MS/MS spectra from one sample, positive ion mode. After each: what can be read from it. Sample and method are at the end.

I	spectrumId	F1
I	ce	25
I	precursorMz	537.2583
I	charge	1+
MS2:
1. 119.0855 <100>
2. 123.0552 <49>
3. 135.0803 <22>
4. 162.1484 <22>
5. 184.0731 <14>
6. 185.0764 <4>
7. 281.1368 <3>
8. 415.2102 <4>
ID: Fragments with one fitting formula: 162.1484 C8H20NO2+, 119.0855 C9H11+. Ranked ion formulas (unconfirmed): C30H37N2O7+ (score 0.21, explains 84%). tR 67 s.

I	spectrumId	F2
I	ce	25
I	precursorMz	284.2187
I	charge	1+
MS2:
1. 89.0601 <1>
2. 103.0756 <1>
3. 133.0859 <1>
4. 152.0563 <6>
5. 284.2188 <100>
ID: Composition C14H31NNaO3+; not identified further. This ion alone may not settle the call. tR 62 s.

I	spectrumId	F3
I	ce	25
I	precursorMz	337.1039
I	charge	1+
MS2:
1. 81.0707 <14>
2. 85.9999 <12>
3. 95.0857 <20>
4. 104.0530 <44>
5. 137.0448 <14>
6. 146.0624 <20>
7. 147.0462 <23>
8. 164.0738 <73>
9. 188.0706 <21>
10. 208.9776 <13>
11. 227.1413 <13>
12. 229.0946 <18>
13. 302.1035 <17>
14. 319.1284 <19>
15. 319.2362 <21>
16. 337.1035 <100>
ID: Ion formula probably C18H18NaO5+. This spectrum alone may not be enough to confirm it. Much of the strong signal is not assigned to this ion. tR 64 s.

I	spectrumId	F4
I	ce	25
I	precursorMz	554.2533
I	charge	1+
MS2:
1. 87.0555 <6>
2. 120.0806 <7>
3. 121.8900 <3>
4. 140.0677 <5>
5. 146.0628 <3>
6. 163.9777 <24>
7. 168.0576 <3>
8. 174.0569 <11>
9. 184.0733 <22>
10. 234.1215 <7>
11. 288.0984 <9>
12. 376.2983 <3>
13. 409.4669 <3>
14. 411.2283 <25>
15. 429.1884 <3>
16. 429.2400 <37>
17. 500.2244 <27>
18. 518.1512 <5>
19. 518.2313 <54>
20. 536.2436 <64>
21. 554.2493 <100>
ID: Losses from the precursor: H2O to 536.2436, 3 H2O to 500.2244. Fragments with one fitting formula: 120.0806 C8H10N+, 87.0555 C3H7N2O+. tR 62 s.

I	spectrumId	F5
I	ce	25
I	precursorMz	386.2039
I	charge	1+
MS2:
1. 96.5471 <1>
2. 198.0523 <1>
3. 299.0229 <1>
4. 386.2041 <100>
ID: Composition C19H29N3NaO4+; not identified further. This ion alone may not settle the call. tR 62 s.

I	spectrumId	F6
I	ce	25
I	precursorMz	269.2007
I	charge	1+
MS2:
1. 137.0456 <8>
2. 226.1458 <100> C15H18N2+•
3. 227.1537 <4>
4. 254.1725 <3>
5. 269.1999 <18> C18H25N2+ (precursor)
ID: [M+H]+ of C18H24N2; best candidate, uncertain: N-propan-2-yl-4-[4-(propan-2-ylamino)phenyl]aniline, CC(C)Nc1ccc(-c2ccc(NC(C)C)cc2)cc1. Estimated probability 0.57. tR 64 s.
Candidates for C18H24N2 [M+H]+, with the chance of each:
N-propan-2-yl-4-[4-(propan-2-ylamino)phenyl]aniline, CC(C)Nc1ccc(-c2ccc(NC(C)C)cc2)cc1, p=57%
none of these, p=43%

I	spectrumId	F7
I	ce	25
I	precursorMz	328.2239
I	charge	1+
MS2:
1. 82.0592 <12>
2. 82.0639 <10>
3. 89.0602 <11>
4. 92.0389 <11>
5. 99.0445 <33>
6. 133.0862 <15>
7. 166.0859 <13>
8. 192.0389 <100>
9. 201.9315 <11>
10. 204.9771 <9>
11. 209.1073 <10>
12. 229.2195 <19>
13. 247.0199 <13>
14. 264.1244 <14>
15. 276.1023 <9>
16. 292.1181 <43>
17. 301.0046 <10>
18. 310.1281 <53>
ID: Composition C16H35KNO3+; not identified further. This ion alone may not settle the call. tR 66 s.

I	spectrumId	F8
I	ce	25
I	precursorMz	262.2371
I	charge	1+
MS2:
1. 88.0762 <2> C4H10NO+
2. 102.0913 <1>
3. 200.2005 <24> C12H26NO+ (loss of C2H6O2)
4. 244.2266 <2> C14H30NO2+ (loss of H2O)
5. 262.2371 <100> C14H32NO3+ (precursor)
ID: [M+H]+ of C14H31NO3; best candidate, uncertain: 2-[2-(2-hydroxyethoxy)ethyl-octylamino]ethanol, CCCCCCCCN(CCO)CCOCCO. Class: Organonitrogen compounds. Estimated probability 0.69. tR 67 s.
Candidates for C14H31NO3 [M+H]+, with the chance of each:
2-[2-(2-hydroxyethoxy)ethyl-octylamino]ethanol, CCCCCCCCN(CCO)CCOCCO, p=69%
none of these, p=31%

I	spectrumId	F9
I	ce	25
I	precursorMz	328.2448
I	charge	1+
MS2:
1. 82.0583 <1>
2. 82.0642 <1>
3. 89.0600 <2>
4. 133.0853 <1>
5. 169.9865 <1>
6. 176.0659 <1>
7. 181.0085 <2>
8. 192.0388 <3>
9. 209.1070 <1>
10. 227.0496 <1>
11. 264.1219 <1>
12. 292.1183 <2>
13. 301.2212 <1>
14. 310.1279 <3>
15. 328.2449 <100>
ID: Ion formula probably C16H35NNaO4+. This ion alone may not settle the call. tR 62 s.

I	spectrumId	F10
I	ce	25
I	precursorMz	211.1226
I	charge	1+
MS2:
1. 95.0859 <1> C7H11+
2. 118.0655 <2> C8H8N+ (loss of C6H7N)
3. 119.0729 <2> C8H9N+•
4. 119.0851 <1> C9H11+ (loss of C5H4N2)
5. 147.1162 <1>
6. 169.0881 <3> C12H11N+•
7. 175.1472 <1>
8. 183.0917 <1> C12H11N2+ (loss of C2H4)
9. 184.1120 <1> C13H14N+ (loss of HCN)
10. 193.0857 <1>
11. 194.0959 <2> C14H12N+ (loss of NH3)
12. 211.1226 <100> C14H15N2+ (precursor)
ID: Likely formula C14H14N2 ([M+H]+, ion C14H15N2+). Estimated probability 0.81. tR 68 s.
Candidates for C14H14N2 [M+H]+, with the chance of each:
4-[(E)-2-(4-aminophenyl)ethenyl]aniline, Nc1ccc(C=Cc2ccc(N)cc2)cc1, p=15%
4-(ethylideneamino)-N-phenylaniline, CC=Nc1ccc(Nc2ccccc2)cc1, p=5%
none of these, p=80%

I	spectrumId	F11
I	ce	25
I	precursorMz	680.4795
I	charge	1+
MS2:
1. 110.9551 <8>
2. 122.0713 <100>
3. 123.0747 <23>
4. 144.0471 <28>
5. 265.1120 <27>
6. 266.1140 <9>
7. 392.9204 <6>
8. 439.2038 <14> C26H32O4P+
9. 495.2645 <59> C30H40O4P+
10. 520.4491 <7>
11. 551.3280 <70> C34H48O4P+
12. 607.3910 <72> C38H56O4P+ (loss of C4H11N)
13. 644.4909 <7>
14. 660.4464 <7>
15. 663.4520 <38> C42H64O4P+ (loss of NH3)
ID: Ion formula probably C42H67NO4P+. Estimated probability 0.66. tR 68 s.

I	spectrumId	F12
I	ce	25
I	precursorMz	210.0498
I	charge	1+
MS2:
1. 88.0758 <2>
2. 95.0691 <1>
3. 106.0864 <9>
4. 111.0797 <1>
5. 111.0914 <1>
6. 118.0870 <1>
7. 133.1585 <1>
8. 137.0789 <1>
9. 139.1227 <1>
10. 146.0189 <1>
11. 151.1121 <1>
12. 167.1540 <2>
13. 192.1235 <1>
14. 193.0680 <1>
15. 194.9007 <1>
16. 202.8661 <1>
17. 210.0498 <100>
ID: Unassigned. tR 64 s.

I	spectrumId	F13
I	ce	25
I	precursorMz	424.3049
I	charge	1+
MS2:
1. 133.0854 <4>
2. 164.0197 <5>
3. 181.9970 <3>
4. 228.0517 <3>
5. 228.0742 <5>
6. 245.1526 <14>
7. 253.1567 <5>
8. 271.1686 <21>
9. 297.1851 <3>
10. 301.2337 <3>
11. 317.2253 <11>
12. 335.2360 <38> C24H31O+ (loss of H11NO4)
13. 353.2467 <100> C24H33O2+ (loss of H9NO3)
14. 371.2574 <39> C24H35O3+ (loss of 2 H2O + NH3)
15. 389.2673 <20>
ID: Likely 7-Ketodeoxycholic acid, CC(CCC(=O)O)C1CCC2C3C(=O)CC4CC(O)CCC4(C)C3CC(O)C12C or a close isomer (C24H38O5, [M+NH4]+). Class: Steroids and steroid derivatives. Estimated probability 0.81. tR 66 s.
Candidates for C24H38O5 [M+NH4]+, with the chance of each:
7-Ketodeoxycholic acid, CC(CCC(=O)O)C1CCC2C3C(=O)CC4CC(O)CCC4(C)C3CC(O)C12C, p=45%
none of these, p=55%

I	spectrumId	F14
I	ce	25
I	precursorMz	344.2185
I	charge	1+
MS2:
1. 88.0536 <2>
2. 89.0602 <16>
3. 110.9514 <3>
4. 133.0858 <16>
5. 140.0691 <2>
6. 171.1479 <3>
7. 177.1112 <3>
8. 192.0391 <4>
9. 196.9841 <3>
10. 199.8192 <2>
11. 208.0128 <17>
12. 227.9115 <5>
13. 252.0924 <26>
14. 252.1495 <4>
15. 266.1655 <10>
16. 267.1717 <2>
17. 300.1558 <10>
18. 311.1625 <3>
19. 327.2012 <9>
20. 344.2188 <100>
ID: Ion formula probably C16H35KNO4+. This ion alone may not settle the call. tR 65 s.

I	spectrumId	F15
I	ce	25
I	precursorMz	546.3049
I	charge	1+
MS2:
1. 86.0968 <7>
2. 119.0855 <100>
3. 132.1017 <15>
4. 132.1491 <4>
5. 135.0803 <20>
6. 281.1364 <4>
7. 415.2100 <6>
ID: Fragments with one fitting formula: 119.0855 C9H11+, 86.0968 C5H12N+. tR 70 s.

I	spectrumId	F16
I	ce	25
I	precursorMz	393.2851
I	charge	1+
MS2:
1. 376.2585 <100> C21H34N3O3+ (loss of NH3)
ID: Ion formula probably C21H37N4O3+. Estimated probability 0.72. tR 70 s.

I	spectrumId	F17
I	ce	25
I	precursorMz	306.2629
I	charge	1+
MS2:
1. 118.0860 <1>
2. 132.1018 <1>
3. 146.1171 <1>
4. 169.9851 <1>
5. 189.1351 <1>
6. 200.2004 <8> C12H26NO+
7. 244.2265 <21> C14H30NO2+ (loss of C2H6O2)
8. 288.2529 <1> C16H34NO3+ (loss of H2O)
9. 306.2629 <100> C16H36NO4+ (precursor)
ID: [M+H]+ of C16H35NO4; best candidate, uncertain: 2-[2-[2-(2-hydroxyethoxy)ethyl-octylamino]ethoxy]ethanol, CCCCCCCCN(CCOCCO)CCOCCO. Estimated probability 0.66. tR 62 s.
Candidates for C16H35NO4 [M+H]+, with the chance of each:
2-[2-[2-(2-hydroxyethoxy)ethyl-octylamino]ethoxy]ethanol, CCCCCCCCN(CCOCCO)CCOCCO, p=66%
none of these, p=34%

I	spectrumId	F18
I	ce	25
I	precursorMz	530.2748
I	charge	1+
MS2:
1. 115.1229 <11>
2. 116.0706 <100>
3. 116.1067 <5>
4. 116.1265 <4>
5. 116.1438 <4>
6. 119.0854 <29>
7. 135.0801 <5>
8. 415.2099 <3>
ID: Fragments with one fitting formula: 119.0854 C9H11+, 116.0706 C5H10NO2+, 115.1229 C6H15N2+. Ranked ion formulas (unconfirmed): C30H36N5O4+ (score 0.14, explains 82%). tR 71 s.

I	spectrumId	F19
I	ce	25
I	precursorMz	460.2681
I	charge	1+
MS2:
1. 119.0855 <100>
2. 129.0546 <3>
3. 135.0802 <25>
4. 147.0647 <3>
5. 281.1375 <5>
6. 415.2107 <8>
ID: Ranked ion formulas (unconfirmed): C26H38NO6+ (score 0.89, explains 97%). Assuming C26H38NO6+: peaks explained: 415.2107 C24H31O6+, 281.1375 C15H21O5+, 135.0802 C9H11O+, 119.0855 C9H11+. tR 70 s.

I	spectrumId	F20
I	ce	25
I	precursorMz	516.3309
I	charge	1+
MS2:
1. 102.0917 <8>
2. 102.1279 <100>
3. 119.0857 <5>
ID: Ranked ion formulas (unconfirmed): C30H46NO6+ (score 0.86, explains 92%). Assuming C30H46NO6+: fragment formulas: 119.0857 C9H11+, 102.1279 C6H16N+, 102.0917 C5H12NO+. tR 69 s.

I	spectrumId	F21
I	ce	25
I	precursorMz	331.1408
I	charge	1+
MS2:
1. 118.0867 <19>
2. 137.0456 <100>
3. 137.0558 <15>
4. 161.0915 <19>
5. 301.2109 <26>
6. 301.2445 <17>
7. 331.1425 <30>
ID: Composition C16H24KN2O3+; not identified further. This ion alone may not settle the call. tR 65 s.

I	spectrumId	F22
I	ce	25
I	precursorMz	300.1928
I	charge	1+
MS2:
1. 78.9097 <6>
2. 81.0338 <9> C5H5O+
3. 89.0602 <41>
4. 96.0820 <7>
5. 119.0991 <7>
6. 133.0857 <26>
7. 146.8304 <7>
8. 169.1332 <34> C9H17N2O+
9. 177.1119 <8>
10. 183.1487 <13> C10H19N2O+
11. 187.1071 <12> C8H15N2O3+
12. 197.1289 <8> C10H17N2O2+
13. 201.1233 <7> C9H17N2O3+ (loss of C5H9NO)
14. 210.9399 <7>
15. 240.1962 <6>
16. 265.2145 <9>
17. 282.1227 <12>
18. 283.1731 <33>
19. 300.1933 <100> C14H26N3O4+ (precursor)
ID: Ion formula probably C14H26N3O4+. This scan alone may not settle the call. Estimated probability 0.66. tR 63 s.

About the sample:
Sample origin: Mus musculus
Instrument: Thermo Q Exactive Plus Orbitrap
Treatment: 24 h fasting, no NAC
Genotype: wild type
Material: liver
Method: positive mode, reversed phase C18
Run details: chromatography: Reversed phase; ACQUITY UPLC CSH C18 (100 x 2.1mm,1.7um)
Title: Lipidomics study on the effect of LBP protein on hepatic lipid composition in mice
